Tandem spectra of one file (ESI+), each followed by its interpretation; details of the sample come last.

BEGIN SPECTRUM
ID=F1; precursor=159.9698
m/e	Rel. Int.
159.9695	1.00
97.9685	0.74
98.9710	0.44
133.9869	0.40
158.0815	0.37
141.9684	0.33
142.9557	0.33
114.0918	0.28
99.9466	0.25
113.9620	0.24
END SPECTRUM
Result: Best ion formula, uncertain: C4H2NO4S+. A better scan would help confirm this. Some main peaks are unassigned, so the spectrum may be mixed. Observed at 1.6 min.

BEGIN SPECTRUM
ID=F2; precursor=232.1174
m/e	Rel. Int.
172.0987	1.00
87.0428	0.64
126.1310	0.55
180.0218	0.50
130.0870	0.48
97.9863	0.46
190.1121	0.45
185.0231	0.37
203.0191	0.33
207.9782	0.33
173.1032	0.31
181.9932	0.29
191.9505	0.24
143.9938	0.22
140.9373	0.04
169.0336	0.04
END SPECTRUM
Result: Best ion formula, uncertain: C10H18NO5+. A better scan would help confirm this. Observed at 2.1 min.

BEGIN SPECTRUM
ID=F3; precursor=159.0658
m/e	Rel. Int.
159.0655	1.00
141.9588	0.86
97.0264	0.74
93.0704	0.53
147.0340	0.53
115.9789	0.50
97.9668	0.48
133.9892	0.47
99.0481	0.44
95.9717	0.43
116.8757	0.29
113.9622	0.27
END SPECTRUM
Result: Best ion formula, uncertain: C7H11O4+. A better scan would help confirm this. Some main peaks are unassigned, so the spectrum may be mixed. Observed at 2.9 min.

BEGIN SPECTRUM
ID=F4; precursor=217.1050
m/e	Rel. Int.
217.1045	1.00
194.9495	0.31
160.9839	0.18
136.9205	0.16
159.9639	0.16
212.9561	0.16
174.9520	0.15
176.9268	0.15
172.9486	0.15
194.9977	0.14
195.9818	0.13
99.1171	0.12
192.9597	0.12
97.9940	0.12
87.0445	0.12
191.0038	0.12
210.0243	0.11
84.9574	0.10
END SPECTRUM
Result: Unassigned. Observed at 2.3 min.

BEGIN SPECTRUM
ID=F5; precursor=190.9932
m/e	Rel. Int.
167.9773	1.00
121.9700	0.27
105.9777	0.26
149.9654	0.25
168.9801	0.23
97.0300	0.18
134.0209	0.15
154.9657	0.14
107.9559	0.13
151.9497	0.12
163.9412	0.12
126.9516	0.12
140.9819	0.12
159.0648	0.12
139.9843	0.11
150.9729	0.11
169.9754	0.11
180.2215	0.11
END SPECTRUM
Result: Unknown. Observed at 2.6 min.

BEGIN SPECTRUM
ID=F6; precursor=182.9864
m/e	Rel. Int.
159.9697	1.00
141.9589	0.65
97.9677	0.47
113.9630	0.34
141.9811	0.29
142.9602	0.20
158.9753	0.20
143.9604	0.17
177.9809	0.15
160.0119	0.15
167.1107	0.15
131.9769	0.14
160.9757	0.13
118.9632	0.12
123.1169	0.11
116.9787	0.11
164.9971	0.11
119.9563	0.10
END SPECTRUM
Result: Likely inorganic or metal-containing ion. Observed at 1.7 min.

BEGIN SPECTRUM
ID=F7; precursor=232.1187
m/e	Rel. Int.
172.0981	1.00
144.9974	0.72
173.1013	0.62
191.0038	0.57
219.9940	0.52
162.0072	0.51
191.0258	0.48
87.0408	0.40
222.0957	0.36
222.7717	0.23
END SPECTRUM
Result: Best ion formula, uncertain: C10H18NO5+. Some main peaks are unassigned, so the spectrum may be mixed. Observed at 2.0 min.

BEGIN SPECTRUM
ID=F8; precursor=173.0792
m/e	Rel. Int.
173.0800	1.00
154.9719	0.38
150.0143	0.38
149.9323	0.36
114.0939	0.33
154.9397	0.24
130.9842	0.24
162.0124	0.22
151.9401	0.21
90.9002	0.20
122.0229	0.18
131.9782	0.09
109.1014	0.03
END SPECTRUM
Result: Best ion formula, uncertain: C6H14NaO4+. This spectrum alone may not be enough to confirm it. Some main peaks are unassigned, so the spectrum may be mixed. Observed at 1.9 min.

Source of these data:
Source: Pan troglodytes
Mass spectrometer: maXis
Preparation in this study: Skin swabs extracted; C18 reversed-phase LC-MS/MS, positive mode, maXis qTOF.
Sample metadata: method: C18 reversed-phase, positive mode, maXis; material: skin swab
Dataset: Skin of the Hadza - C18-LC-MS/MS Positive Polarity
Tags: food, honey, plants, environment
